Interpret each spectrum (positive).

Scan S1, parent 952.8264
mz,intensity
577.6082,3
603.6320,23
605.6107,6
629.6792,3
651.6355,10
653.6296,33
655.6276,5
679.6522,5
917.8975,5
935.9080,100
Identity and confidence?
The ion is C61H110NO6+. This scan alone may not settle the call. Much of the strong signal is not assigned to this ion. Eluted at 4228 s.

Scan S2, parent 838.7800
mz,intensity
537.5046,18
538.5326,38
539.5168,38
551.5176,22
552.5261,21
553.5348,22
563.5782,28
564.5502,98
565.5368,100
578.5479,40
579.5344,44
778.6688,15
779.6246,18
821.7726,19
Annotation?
Best ion formula, uncertain: C52H104NO6+. Eluted at 4213 s.

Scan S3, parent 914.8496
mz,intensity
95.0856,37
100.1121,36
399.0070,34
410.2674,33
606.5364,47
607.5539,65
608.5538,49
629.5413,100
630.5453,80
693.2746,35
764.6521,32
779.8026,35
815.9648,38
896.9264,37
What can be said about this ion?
Best ion formula, uncertain: C59H112NO5+. This scan alone may not settle the call. Eluted at 4340 s.

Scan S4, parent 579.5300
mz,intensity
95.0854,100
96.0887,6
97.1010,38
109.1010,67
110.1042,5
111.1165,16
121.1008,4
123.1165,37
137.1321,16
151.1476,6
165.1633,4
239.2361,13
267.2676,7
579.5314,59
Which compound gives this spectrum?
Best ion formula, uncertain: C37H71O4+. Eluted at 4290 s.
Peaks: 95.0854 C7H11+; 97.1010 C7H13+; 109.1010 C8H13+; 111.1165 C8H15+; 123.1165 C9H15+; 137.1321 C10H17+; 151.1476 C11H19+; 165.1633 C12H21+; 239.2361 C16H31O+; 267.2676 C18H35O+; 579.5314 C37H71O4+ (precursor)

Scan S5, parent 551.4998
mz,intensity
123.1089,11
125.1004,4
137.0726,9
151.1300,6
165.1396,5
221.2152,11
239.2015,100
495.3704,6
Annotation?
The ion is C35H67O4+. This scan alone may not settle the call. Eluted at 4233 s.

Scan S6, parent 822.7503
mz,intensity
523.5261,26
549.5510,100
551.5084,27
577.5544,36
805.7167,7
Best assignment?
The ion is C51H100NO6+. This scan alone may not settle the call. Eluted at 4180 s.

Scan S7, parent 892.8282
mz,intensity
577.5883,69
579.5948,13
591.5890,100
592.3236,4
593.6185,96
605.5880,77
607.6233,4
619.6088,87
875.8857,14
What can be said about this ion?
Best ion formula, uncertain: C56H110NO6+. Eluted at 4309 s.

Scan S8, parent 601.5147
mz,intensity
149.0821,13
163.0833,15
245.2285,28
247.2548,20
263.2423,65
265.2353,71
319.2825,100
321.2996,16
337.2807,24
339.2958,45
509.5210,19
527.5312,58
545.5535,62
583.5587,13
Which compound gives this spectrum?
Best ion formula, uncertain: C39H69O4+. This scan alone may not settle the call. Much of the strong signal is not assigned to this ion. Eluted at 4206 s.

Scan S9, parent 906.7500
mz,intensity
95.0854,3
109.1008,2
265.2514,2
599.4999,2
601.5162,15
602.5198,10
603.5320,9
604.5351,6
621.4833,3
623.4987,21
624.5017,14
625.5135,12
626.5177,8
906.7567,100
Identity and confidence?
Best ion formula, uncertain: C58H100NO6+. This scan alone may not settle the call. Eluted at 4208 s.
Peaks: 95.0854 C7H11+; 109.1008 C8H13+; 265.2514 C18H33O+; 599.4999 C39H67O4+; 601.5162 C39H69O4+; 603.5320 C39H71O4+; 621.4833 C41H65O4+; 623.4987 C41H67O4+; 906.7567 C58H100NO6+ (precursor)

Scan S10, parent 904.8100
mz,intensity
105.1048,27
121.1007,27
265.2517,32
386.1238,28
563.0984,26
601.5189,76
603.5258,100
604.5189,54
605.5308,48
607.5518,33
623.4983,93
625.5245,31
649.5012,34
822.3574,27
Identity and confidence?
By mass alone: 121.1007 C9H13+. Eluted at 4216 s.

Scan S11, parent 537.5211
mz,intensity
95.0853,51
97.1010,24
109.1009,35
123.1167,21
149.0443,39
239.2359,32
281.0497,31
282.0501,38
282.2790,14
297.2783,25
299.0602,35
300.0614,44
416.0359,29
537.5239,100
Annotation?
By mass alone: 123.1167 C9H15+, 109.1009 C8H13+, 97.1010 C7H13+, 95.0853 C7H11+. Eluted at 4318 s.

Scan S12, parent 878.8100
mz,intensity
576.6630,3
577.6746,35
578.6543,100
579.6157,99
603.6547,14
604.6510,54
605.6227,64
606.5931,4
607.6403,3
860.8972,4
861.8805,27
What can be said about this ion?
Best ion formula, uncertain: C55H108NO6+. This scan alone may not settle the call. Eluted at 4228 s.

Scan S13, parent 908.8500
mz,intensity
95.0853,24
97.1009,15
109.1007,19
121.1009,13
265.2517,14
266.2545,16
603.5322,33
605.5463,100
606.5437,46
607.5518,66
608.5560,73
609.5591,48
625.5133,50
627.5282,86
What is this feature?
By mass alone: 121.1009 C9H13+, 109.1007 C8H13+, 97.1009 C7H13+, 95.0853 C7H11+. Eluted at 4282 s.

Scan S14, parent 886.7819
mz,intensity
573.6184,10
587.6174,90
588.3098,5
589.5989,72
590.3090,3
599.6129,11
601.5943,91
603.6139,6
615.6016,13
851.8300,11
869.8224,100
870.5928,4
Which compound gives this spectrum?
Best ion formula, uncertain: C56H104NO6+. Eluted at 4168 s.

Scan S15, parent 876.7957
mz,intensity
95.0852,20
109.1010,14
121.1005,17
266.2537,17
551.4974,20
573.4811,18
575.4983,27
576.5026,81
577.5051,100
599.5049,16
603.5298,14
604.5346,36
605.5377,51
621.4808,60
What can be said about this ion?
Best ion formula, uncertain: C55H106NO6+. Eluted at 4180 s.

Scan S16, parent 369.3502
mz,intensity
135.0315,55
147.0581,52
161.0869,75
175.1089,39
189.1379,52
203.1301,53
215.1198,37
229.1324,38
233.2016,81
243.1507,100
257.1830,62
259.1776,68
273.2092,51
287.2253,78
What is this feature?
The ion is C27H45+. This scan alone may not settle the call. Much of the strong signal is not assigned to this ion. Eluted at 4276 s.

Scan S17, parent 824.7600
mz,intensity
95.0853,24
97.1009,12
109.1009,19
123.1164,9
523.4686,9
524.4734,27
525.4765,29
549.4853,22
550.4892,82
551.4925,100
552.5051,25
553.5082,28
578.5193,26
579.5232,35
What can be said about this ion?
By mass alone: 123.1164 C9H15+, 109.1009 C8H13+, 97.1009 C7H13+, 95.0853 C7H11+. Eluted at 4176 s.

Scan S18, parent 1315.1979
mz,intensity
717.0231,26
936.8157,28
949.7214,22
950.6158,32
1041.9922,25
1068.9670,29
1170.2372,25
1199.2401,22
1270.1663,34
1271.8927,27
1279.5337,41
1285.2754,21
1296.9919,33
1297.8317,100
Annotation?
Best ion formula, uncertain: C90H156NO4+. This ion alone may not settle the call. Eluted at 4316 s.

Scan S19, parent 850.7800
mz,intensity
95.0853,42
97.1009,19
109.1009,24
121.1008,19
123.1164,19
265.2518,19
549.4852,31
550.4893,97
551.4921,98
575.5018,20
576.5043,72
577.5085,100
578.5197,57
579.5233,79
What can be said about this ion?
By mass alone: 123.1164 C9H15+, 121.1008 C9H13+, 109.1009 C8H13+, 97.1009 C7H13+, 95.0853 C7H11+. Eluted at 4175 s.

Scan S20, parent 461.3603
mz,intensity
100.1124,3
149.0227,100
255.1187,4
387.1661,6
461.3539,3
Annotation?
C29H49O4+; most likely C29H48O4 as [M+H]+. No structure assigned. Class: Benzene and substituted derivatives. Eluted at 4177 s.
Ranked candidates for C29H48O4 [M+H]+: 1-O-decyl 2-O-undecyl benzene-1,2-dicarboxylate, CCCCCCCCCCCOC(=O)c1ccccc1C(=O)OCCCCCCCCCC: 16%; 2-henicosoxycarbonylbenzoic acid, CCCCCCCCCCCCCCCCCCCCCOC(=O)c1ccccc1C(=O)O: 10%; 2-O-heptan-2-yl 1-O-tetradecyl benzene-1,2-dicarboxylate, CCCCCCCCCCCCCCOC(=O)c1ccccc1C(=O)OC(C)CCCCC: 3%; other: 71%
Peaks: 149.0227 C8H5O3+

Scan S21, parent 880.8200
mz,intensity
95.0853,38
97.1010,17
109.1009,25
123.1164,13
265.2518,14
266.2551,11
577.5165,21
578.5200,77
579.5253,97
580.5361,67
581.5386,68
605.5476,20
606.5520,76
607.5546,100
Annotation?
The ion is C55H108NO6+. The selected precursor is its M+2 isotope peak. Eluted at 4279 s.

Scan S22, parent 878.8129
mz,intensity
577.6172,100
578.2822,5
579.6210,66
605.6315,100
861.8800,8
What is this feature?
Best ion formula, uncertain: C55H108NO6+. This scan alone may not settle the call. Eluted at 4291 s.

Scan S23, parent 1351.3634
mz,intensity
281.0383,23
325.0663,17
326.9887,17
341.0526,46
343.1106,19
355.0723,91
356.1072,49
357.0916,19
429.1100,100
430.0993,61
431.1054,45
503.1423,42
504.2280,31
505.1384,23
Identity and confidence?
Reads as siloxane background ion. This scan alone may not settle the call. Eluted at 4192 s.

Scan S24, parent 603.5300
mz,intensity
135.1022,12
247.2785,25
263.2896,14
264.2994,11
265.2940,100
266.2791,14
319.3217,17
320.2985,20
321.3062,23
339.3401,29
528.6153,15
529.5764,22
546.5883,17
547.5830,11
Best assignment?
The ion is C39H71O4+. This scan alone may not settle the call. Much of the strong signal is not assigned to this ion. Eluted at 4198 s.

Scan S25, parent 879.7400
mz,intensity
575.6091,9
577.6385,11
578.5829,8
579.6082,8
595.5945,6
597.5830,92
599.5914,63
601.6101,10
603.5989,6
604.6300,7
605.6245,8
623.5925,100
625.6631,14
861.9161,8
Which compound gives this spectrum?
Best ion formula, uncertain: C57H99O6+. Eluted at 4206 s.

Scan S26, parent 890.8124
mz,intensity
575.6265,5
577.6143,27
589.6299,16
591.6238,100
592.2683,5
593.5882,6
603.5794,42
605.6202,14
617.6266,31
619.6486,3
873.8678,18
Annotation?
The ion is C56H108NO6+. This scan alone may not settle the call. Eluted at 4266 s.

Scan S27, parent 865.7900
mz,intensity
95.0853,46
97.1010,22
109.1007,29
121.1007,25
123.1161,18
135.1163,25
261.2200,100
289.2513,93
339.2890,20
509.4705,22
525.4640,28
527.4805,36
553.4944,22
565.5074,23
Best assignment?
Best ion formula, uncertain: C53H105N2O6+. This ion alone may not settle the call. Eluted at 4217 s.
Peaks: 95.0853 C7H11+; 97.1010 C7H13+; 109.1007 C8H13+; 121.1007 C9H13+; 123.1161 C9H15+; 135.1163 C10H15+; 261.2200 C18H29O+; 289.2513 C20H33O+; 339.2890 C21H39O3+; 553.4944 C33H65N2O4+

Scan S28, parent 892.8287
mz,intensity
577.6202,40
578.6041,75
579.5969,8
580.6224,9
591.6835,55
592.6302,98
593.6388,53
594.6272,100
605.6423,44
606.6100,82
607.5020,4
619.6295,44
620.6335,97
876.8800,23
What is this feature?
Best ion formula, uncertain: C56H110NO6+. Eluted at 4303 s.

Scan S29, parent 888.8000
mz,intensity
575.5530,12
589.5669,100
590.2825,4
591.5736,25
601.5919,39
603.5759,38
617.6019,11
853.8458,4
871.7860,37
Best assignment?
The ion is C56H106NO6+. This scan alone may not settle the call. Eluted at 4210 s.

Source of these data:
Species: Mus musculus
Mass spectrometer: LTQ Orbitrap Velos
Preparation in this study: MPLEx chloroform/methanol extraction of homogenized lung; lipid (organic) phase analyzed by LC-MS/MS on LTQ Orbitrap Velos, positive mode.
Run details: material: lung; time: 4 days; treatment: mock infection (PBS); method: lipidomics LC-MS/MS positive mode, LTQ Orbitrap Velos
Dataset: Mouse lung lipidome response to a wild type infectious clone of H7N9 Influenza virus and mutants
